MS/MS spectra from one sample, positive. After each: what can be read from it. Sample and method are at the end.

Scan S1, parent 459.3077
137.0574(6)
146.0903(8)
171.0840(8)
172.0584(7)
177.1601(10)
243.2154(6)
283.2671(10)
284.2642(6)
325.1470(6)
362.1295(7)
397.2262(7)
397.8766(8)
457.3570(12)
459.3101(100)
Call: Best ion formula, uncertain: C28H43O5+. This scan alone may not settle the call. RT = 7.5 min

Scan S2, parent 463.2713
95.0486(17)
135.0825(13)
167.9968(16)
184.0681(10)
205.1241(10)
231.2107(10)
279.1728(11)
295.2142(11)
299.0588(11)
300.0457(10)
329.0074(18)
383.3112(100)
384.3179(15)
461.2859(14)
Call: Best ion formula, uncertain: C21H44NaO7S+. (p = 0.58). RT = 7.2 min.
Assigned peaks: 95.0486 = C6H7O+ | 205.1241 = C13H17O2+ | 231.2107 = C17H27+ | 383.3112 = C21H44NaO4+
Structure candidates for C21H44O7S [M+Na]+, most likely first: 2-[2-(2-pentadecoxyethoxy)ethoxy]ethyl hydrogen sulfate, CCCCCCCCCCCCCCCOCCOCCOCCOS(=O)(=O)O, p=0.38 | something else, p=0.62

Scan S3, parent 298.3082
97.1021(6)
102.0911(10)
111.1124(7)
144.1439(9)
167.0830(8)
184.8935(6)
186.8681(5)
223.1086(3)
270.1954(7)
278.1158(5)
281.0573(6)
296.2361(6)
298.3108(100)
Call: Best ion formula, uncertain: C19H40NO+. This scan alone may not settle the call. RT = 8.0 min

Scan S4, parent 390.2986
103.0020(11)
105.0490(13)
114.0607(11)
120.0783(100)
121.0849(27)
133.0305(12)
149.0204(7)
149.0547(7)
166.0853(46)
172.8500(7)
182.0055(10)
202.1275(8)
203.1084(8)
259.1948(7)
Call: Likely Phe-C15:0, CCCCCCCCCCCCCCC(=O)NC(Cc1ccccc1)C(=O)O or a close isomer (C24H39NO3, [M+H]+). (p = 0.81). RT = 7.3 min.
Assigned peaks: 121.0849 = C5H13O3+ | 166.0853 = C9H12NO2+ | 203.1084 = C13H15O2+
Structure candidates for C24H39NO3 [M+H]+, most likely first: Phe-C15:0, CCCCCCCCCCCCCCC(=O)NC(Cc1ccccc1)C(=O)O, p=0.36 | something else, p=0.64

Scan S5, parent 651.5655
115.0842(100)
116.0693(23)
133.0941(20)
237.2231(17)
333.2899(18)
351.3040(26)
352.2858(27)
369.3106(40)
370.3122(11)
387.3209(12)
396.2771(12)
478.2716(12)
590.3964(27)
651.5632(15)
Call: Best ion formula, uncertain: C39H75N2O5+. RT = 8.1 min

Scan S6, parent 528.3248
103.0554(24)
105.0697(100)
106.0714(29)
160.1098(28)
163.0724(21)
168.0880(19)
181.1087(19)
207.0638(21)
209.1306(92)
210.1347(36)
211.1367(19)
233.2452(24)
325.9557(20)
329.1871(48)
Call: Small ions: 105.0697 C8H9+, 103.0554 C8H7+. No formula scored well. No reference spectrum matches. RT = 8.1 min

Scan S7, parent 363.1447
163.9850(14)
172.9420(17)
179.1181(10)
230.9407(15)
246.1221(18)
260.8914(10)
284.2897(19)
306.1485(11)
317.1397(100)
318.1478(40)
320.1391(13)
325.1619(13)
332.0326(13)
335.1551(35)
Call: Precursor loses HNCO to 320.1391, CH2O2 to 317.1397. No formula scored well. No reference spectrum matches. RT = 5.7 min

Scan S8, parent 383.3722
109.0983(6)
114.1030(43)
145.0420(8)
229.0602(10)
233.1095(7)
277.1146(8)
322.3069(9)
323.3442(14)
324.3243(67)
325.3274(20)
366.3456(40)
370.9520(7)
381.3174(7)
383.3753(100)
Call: Ion C22H47N4O+, likely [M+H]+ of C22H46N4O; structure open. (p = 0.85). RT = 6.4 min.
Assigned peaks: 114.1030 = C5H12N3+ | 323.3442 = C21H43N2+ | 366.3456 = C22H44N3O+ | 383.3753 = C22H47N4O+ (precursor)
Structure candidates for C22H46N4O [M+H]+, most likely first: CCCCCCCCCCCCCCCCC(=O)NCCCCNC(=N)N (in silico), p=0.08 | 5-(diaminomethylideneamino)-N-hexadecylpentanamide, CCCCCCCCCCCCCCCCNC(=O)CCCCN=C(N)N, p=0.04 | something else, p=0.88

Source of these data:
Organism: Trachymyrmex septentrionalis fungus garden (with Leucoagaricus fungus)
MS platform: maXis
Setting: North Carolina (colony collection site)
Health: healthy
Latitude and longitude as deposited: 34.39 N, 79.00 W
Method: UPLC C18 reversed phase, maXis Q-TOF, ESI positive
Material: fungus garden
Extract: dichloromethane-methanol 2:1
Study: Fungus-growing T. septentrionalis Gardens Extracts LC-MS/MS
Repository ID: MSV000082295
